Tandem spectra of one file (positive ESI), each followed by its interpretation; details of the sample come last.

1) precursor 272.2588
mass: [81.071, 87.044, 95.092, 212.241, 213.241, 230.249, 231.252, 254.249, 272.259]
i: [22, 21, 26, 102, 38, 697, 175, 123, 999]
ann: [null, null, null, null, null, "C14H32NO+ (loss of C2H2O)", null, "C16H32NO+ (loss of H2O)", "C16H34NO2+ precursor"]
Annotation: The ion is C16H34NO2+. A better scan would help confirm this. tR 6.0 min.
Structure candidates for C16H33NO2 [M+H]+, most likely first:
N-dodecyl-N-(2-hydroxyethyl)acetamide, CCCCCCCCCCCCN(CCO)C(C)=O 11%
not listed 89%

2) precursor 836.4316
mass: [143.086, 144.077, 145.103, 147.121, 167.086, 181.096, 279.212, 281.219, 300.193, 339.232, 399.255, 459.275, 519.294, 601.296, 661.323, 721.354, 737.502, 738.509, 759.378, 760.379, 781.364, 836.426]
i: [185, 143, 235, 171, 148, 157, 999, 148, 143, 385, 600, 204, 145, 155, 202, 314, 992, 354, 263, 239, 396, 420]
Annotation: Best ion formula, uncertain: C39H66NO18+. A better scan would help confirm this. tR 6.0 min.

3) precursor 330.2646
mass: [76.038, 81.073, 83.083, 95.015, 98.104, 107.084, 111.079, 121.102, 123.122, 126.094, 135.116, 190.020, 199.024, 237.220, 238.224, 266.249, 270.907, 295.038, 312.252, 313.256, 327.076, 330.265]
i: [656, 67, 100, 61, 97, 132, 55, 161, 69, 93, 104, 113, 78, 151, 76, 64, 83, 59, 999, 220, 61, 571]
ann: ["C2H6NO2+", null, null, null, null, null, null, null, null, null, "C10H15+ (loss of C8H21NO4)", null, null, "C16H29O+ (loss of C2H7NO3)", null, "C17H32NO+ (loss of CH2O2 + H2O)", null, null, "C18H34NO3+ (loss of H2O)", null, null, "C18H36NO4+ precursor"]
Annotation: Tentatively 3-hydroxyhexadecanoyl glycine, CCCCCCCCCCCCCC(O)CC(=O)NCC(=O)O or a related isomer (C18H35NO4, [M+H]+). A better scan would help confirm this. tR 6.0 min.
Structure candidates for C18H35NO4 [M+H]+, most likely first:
3-hydroxyhexadecanoyl glycine, CCCCCCCCCCCCCC(O)CC(=O)NCC(=O)O 20%
not listed 80%

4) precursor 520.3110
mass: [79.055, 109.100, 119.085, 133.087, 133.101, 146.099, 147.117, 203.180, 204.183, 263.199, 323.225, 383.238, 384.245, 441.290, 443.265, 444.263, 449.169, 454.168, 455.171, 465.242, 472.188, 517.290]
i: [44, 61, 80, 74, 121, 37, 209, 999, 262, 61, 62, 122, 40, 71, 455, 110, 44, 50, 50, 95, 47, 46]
ann: ["C6H7+", null, "C9H11+", null, "C10H13+", null, "C11H15+", "C15H23+", null, "C17H27O2+", null, null, null, null, "C23H39O8+ (loss of C2H7NO2)", null, null, null, null, null, null, null]
Annotation: Best ion formula, uncertain: C25H46NO10+. tR 6.1 min.

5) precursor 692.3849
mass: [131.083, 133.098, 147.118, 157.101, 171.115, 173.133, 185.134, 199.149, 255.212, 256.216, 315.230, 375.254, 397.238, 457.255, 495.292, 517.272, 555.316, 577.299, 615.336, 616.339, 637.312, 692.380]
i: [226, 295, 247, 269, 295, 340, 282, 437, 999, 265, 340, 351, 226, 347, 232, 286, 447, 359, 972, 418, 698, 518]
ann: [null, null, "C11H15+", "C12H13+", null, "C13H17+", null, "C15H19+", "C19H27+", null, null, "C23H35O4+", null, null, null, null, "C29H47O10+ (loss of C4H11NO4)", "C31H45O10+ (loss of C2H13NO4)", "C31H51O12+ (loss of C2H7NO2)", null, null, "C33H58NO14+ precursor"]
Annotation: Best ion formula, uncertain: C33H58NO14+. A better scan would help confirm this. tR 6.1 min.

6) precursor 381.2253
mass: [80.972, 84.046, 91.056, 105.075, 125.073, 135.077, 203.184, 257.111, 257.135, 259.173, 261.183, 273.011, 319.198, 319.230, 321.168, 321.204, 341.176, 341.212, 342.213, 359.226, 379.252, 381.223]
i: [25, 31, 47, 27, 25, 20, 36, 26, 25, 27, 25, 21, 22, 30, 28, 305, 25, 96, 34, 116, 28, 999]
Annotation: Best ion formula, uncertain: C19H34NaO6+. A better scan would help confirm this. tR 6.1 min.

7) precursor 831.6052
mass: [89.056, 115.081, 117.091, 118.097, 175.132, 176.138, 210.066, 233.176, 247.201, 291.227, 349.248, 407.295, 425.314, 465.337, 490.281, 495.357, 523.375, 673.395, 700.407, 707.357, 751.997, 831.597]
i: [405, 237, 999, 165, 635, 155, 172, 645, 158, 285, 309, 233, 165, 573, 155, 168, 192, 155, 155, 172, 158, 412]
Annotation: The ion is C42H87O15+. A better scan would help confirm this. Some main peaks are unassigned, so the spectrum may be mixed. tR 6.1 min.

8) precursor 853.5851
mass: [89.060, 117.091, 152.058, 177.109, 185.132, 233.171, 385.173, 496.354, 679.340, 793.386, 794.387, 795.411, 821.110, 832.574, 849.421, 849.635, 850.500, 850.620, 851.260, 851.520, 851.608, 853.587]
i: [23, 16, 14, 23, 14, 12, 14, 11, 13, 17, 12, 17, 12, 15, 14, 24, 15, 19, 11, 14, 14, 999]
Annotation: Best ion formula, uncertain: C42H86NaO15+. Another ion of the same compound would help confirm this. tR 6.1 min.

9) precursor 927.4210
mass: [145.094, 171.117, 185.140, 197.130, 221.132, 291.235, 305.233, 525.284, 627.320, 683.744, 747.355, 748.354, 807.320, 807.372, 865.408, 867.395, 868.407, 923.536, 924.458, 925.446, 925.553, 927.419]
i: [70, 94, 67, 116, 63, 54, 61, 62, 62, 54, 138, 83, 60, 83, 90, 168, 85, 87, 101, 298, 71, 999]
ann: [null, "C13H15+", null, null, "C17H17+", null, "C16H33O5+", null, null, null, "C37H56NaO14+ (loss of C6H12O6)", "C35H56O17+•", null, "C39H60NaO16+ (loss of C4H8O4)", null, "C41H64NaO18+ (loss of C2H4O2)", null, null, null, null, null, "C43H68NaO20+ precursor"]
Annotation: Best ion formula, uncertain: C43H68NaO20+. A better scan would help confirm this. tR 6.1 min.

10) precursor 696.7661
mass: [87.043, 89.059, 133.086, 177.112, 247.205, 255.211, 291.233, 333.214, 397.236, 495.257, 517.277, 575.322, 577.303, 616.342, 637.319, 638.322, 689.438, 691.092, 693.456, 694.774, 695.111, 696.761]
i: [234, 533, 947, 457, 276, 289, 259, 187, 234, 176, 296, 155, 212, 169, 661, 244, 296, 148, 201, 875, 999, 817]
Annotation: Fragments with one fitting formula: 133.086 C6H13O3+, 89.059 C4H9O2+, 87.043 C4H7O2+. tR 6.1 min.

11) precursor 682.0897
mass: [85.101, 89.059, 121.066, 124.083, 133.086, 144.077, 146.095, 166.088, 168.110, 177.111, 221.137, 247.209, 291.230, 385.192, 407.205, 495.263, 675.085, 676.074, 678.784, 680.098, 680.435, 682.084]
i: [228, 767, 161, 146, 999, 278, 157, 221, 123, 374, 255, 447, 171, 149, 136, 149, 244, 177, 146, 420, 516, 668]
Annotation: Fragments with one fitting formula: 89.059 C4H9O2+, 85.101 C6H13+. tR 6.1 min.

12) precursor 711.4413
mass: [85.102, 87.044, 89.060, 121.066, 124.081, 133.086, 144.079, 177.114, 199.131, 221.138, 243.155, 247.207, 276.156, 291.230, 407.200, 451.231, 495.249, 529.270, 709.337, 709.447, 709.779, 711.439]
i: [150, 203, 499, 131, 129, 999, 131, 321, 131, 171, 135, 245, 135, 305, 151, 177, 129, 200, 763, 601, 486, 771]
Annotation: Fragments with one fitting formula: 89.060 C4H9O2+, 87.044 C4H7O2+, 85.102 C6H13+. tR 6.1 min.

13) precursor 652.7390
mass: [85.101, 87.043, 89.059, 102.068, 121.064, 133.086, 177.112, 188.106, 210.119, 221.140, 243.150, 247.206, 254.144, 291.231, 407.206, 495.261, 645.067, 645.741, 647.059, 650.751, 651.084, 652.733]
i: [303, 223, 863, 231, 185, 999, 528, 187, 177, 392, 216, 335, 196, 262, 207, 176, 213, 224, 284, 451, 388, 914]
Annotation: Fragments with one fitting formula: 133.086 C6H13O3+, 89.059 C4H9O2+, 87.043 C4H7O2+, 85.101 C6H13+. tR 6.1 min.

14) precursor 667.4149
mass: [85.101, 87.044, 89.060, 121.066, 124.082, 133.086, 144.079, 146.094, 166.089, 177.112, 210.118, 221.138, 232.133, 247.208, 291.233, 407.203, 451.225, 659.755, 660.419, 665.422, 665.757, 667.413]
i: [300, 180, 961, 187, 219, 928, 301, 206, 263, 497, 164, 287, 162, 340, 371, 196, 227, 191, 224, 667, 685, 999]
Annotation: Fragments with one fitting formula: 89.060 C4H9O2+, 87.044 C4H7O2+, 85.101 C6H13+. tR 6.1 min.

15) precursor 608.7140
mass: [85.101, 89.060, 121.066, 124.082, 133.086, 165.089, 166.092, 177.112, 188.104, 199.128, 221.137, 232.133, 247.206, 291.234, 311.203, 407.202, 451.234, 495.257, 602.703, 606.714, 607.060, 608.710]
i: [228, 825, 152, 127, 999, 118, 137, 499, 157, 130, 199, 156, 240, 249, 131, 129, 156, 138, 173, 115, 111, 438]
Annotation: Fragments with one fitting formula: 133.086 C6H13O3+, 121.066 C8H9O+, 89.060 C4H9O2+, 85.101 C6H13+. tR 6.1 min.

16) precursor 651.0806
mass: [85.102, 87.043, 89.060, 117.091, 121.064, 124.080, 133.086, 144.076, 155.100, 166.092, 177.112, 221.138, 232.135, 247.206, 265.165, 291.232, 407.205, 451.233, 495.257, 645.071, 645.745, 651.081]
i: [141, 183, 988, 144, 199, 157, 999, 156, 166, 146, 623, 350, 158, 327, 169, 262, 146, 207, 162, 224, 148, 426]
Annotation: Fragments with one fitting formula: 144.076 C5H10N3O2+, 133.086 C6H13O3+, 89.060 C4H9O2+, 87.043 C4H7O2+, 85.102 C6H13+. tR 6.1 min.

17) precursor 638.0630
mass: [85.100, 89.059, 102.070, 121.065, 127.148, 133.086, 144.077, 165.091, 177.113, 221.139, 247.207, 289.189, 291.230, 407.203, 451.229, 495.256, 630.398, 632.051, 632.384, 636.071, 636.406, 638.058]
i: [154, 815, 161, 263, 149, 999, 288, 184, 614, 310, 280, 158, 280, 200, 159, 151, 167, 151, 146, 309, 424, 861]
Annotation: Fragments with one fitting formula: 133.086 C6H13O3+, 127.148 C9H19+, 89.059 C4H9O2+. tR 6.2 min.

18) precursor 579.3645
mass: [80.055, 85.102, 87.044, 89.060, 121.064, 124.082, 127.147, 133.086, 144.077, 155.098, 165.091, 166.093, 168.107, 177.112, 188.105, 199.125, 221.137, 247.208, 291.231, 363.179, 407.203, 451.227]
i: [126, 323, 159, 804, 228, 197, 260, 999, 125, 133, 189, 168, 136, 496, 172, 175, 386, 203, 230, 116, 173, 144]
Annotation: Fragments with one fitting formula: 127.147 C9H19+, 89.060 C4H9O2+, 87.044 C4H7O2+, 85.102 C6H13+. tR 6.2 min.

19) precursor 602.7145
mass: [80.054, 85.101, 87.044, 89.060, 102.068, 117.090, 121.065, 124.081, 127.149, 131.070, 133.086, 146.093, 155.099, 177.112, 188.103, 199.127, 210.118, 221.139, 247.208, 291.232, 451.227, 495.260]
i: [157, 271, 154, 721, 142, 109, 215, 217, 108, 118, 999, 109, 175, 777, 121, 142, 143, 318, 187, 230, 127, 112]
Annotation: Fragments with one fitting formula: 133.086 C6H13O3+, 89.060 C4H9O2+, 87.044 C4H7O2+, 85.101 C6H13+. tR 6.2 min.

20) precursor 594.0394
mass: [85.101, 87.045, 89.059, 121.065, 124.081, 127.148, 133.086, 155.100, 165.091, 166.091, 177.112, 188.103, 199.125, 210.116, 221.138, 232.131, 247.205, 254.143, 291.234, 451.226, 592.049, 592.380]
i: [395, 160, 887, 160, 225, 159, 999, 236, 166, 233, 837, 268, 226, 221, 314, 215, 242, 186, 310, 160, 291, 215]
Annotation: Fragments with one fitting formula: 127.148 C9H19+, 121.065 C8H9O+, 89.059 C4H9O2+, 87.045 C4H7O2+, 85.101 C6H13+. tR 6.2 min.

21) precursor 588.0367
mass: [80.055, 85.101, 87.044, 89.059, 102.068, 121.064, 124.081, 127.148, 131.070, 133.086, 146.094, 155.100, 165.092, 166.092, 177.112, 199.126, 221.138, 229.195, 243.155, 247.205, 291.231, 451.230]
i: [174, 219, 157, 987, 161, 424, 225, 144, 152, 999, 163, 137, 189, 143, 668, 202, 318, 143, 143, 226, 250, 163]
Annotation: Fragments with one fitting formula: 127.148 C9H19+, 89.059 C4H9O2+, 87.044 C4H7O2+, 85.101 C6H13+. tR 6.2 min.

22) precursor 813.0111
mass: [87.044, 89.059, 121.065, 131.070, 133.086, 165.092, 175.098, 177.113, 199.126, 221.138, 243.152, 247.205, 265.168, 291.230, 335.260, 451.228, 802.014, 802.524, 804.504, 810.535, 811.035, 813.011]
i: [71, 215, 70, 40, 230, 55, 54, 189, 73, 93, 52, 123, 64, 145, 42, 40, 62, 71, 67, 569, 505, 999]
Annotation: Fragments with one fitting formula: 133.086 C6H13O3+, 131.070 C6H11O3+, 121.065 C8H9O+, 89.059 C4H9O2+, 87.044 C4H7O2+. tR 6.2 min.

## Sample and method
Sample origin: Homo sapiens
Instrument: maXis impact HD
Method: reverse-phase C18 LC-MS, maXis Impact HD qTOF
Material: stool (fecal swab)
Extract: 90% ethanol-water
Project: American Gut Phase 1 - Metabolomics
